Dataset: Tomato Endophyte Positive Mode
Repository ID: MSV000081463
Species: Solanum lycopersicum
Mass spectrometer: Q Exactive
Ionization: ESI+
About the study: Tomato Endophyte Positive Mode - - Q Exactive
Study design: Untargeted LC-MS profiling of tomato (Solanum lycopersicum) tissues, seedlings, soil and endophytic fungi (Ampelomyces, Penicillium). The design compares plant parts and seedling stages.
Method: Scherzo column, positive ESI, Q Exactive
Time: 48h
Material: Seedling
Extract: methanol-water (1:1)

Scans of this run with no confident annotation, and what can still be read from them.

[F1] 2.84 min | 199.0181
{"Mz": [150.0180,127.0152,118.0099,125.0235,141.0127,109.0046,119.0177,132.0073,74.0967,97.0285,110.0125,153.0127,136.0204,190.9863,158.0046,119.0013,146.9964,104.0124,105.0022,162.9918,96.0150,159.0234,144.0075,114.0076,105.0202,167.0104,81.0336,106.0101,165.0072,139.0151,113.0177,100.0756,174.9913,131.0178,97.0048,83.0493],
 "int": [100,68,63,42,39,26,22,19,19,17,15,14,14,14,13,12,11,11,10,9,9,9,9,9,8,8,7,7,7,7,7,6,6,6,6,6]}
Neutral losses: CH2O2 to 153.0127. Low-mass fragments fit 125.0235 C6H5O3+, 97.0285 C5H5O2+, 83.0493 C5H7O+, 81.0336 C5H5O+.

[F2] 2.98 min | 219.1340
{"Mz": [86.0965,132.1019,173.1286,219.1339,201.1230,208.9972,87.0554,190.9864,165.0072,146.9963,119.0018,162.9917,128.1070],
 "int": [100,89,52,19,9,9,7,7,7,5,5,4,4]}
[M+H]+ of C9H18N2O4; probably Serylleucine, CC(C)CC(NC(=O)C(N)CO)C(=O)O or a near isomer. (p = 0.70).
Peak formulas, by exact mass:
- 86.0965 = C5H12N+
- 87.0554 = C3H7N2O+
- 128.1070 = C7H14NO+
- 132.1019 = C6H14NO2+
- 173.1286 = C8H17N2O2+
- 201.1230 = C9H17N2O3+
- 219.1339 = C9H19N2O4+ (precursor)
Structure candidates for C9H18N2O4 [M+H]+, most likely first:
- Serylleucine, CC(C)CC(NC(=O)C(N)CO)C(=O)O: 70%
- Ser-Ile, CCC(C)C(NC(=O)C(N)CO)C(=O)O: 5%
- other: 25%

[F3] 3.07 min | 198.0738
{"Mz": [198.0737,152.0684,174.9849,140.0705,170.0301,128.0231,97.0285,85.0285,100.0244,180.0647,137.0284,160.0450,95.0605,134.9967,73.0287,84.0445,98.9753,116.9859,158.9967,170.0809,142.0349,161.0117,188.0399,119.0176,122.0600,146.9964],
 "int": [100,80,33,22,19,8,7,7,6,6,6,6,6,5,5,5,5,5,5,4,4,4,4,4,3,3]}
C7H13NNaO4+; most likely C7H13NO4 as [M+Na]+. No structure assigned. (p = 0.72).
Peak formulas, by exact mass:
- 73.0287 = C3H5O2+
- 84.0445 = C4H6NO+
- 85.0285 = C4H5O2+
- 97.0285 = C5H5O2+
- 140.0705 = C7H10NO2+
- 152.0684 = C6H11NNaO2+
- 198.0737 = C7H13NNaO4+ (precursor)

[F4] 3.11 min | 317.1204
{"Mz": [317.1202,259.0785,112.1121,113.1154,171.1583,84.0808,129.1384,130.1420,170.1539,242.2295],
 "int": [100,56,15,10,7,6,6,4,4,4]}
Low-mass fragments fit 112.1121 C7H14N+, 84.0808 C5H10N+.

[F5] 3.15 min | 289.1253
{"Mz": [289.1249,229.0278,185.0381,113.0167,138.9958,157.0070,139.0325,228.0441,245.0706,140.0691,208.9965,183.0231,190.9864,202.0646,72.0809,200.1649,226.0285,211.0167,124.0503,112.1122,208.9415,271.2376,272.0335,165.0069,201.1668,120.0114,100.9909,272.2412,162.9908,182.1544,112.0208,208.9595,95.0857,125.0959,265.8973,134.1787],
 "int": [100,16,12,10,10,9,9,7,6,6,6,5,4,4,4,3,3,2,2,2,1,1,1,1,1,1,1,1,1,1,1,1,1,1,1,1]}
Low-mass fragments fit 125.0959 C8H13O+, 124.0503 C5H6N3O+, 112.1122 C7H14N+, 95.0857 C7H11+, 72.0809 C4H10N+.

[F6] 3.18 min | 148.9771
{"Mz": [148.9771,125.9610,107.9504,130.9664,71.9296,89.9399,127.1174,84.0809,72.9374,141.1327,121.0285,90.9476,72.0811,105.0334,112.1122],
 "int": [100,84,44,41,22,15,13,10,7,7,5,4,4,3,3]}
Likely iron adduct ion: FeC2H7NO3+. (p = 0.97)

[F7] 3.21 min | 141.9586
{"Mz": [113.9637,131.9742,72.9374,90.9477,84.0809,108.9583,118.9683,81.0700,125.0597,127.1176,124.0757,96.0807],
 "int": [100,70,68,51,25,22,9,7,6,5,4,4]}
Reads as inorganic or metal-containing ion. (p = 0.80)

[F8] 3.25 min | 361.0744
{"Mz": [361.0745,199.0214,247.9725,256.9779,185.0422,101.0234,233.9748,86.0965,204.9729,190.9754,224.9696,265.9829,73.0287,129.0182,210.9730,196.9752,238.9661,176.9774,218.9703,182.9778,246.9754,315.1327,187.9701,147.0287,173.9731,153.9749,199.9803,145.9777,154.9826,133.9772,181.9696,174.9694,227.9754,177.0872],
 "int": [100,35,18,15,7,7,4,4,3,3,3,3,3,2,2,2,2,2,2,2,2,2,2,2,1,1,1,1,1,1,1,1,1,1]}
Neutral losses: C6H10O5 to 199.0214, C6H8O6 to 185.0422. Low-mass fragments fit 101.0234 C4H5O3+, 86.0965 C5H12N+, 73.0287 C3H5O2+.

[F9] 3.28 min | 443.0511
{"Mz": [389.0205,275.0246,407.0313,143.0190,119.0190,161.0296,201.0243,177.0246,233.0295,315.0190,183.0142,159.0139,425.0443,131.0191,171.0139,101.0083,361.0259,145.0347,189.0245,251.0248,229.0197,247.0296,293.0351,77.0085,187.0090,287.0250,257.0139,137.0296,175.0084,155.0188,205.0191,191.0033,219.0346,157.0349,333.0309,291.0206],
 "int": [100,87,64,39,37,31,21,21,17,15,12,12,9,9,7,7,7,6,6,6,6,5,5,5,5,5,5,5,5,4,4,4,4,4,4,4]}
Neutral losses: 2 H2O to 407.0313, 3 H2O to 389.0205. Candidate ion formulas, none certain: C18H16N2NaO8S+ 0.12.

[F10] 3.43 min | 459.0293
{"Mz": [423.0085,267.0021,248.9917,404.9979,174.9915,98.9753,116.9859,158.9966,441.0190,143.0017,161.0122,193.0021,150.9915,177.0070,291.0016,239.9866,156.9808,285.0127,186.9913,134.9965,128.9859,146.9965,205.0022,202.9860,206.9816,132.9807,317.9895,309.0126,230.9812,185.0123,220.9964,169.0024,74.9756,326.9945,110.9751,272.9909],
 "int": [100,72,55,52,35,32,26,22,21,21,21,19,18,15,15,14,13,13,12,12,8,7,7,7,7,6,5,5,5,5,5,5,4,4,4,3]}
Neutral losses: H2O to 441.0190, 2 H2O to 423.0085, 3 H2O to 404.9979.

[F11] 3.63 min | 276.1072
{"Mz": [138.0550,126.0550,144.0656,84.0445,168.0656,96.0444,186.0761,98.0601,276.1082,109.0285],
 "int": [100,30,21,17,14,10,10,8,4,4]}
[M+H-H2O]+ of C11H19NO8; best candidate, uncertain: N-Acetylmuramic Acid, CC(=O)NC1C(O)OC(CO)C(O)C1OC(C)C(=O)O. (p = 0.67).
Peak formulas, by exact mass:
- 84.0445 = C4H6NO+
- 96.0444 = C5H6NO+
- 98.0601 = C5H8NO+
- 126.0550 = C6H8NO2+
- 138.0550 = C7H8NO2+
- 144.0656 = C6H10NO3+
- 168.0656 = C8H10NO3+
- 186.0761 = C8H12NO4+
- 276.1082 = C11H18NO7+ (precursor)
Structure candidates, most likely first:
- N-Acetylmuramic Acid, CC(=O)NC1C(O)OC(CO)C(O)C1OC(C)C(=O)O as [M+H-H2O]+: 67%
- CC(O)=NC1C2OCC(O2)C(O)C1OC(C)C(=O)O as [M+H]+: 13%
- other: 20%

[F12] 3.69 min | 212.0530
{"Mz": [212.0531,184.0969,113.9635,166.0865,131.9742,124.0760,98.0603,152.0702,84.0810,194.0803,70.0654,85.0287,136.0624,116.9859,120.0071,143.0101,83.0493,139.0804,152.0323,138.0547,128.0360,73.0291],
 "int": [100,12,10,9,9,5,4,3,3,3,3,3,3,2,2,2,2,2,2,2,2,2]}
Tentative composition C7H11NNaO5+. Another ion of the same compound would help confirm this.

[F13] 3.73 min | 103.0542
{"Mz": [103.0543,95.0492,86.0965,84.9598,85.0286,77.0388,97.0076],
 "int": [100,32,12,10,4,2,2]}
Low-mass fragments fit 77.0388 C6H5+.

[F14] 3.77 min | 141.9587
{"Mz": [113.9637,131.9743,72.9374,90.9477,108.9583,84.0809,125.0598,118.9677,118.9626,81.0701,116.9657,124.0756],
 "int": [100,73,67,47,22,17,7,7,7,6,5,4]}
Reads as inorganic or metal-containing ion. (p = 0.80)

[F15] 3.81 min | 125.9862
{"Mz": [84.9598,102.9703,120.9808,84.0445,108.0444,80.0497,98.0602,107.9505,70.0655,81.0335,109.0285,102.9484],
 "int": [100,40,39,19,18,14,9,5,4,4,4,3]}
Likely calcium adduct ion: CaC3H4NO2+. (p = 0.65)

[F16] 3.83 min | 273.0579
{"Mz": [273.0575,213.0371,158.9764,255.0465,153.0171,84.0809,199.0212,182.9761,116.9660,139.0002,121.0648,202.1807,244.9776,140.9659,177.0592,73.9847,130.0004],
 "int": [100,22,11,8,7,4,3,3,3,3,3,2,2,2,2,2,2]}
Neutral losses: H2O to 255.0465, C2H4O2 to 213.0371. Low-mass fragments fit 121.0648 C8H9O+.
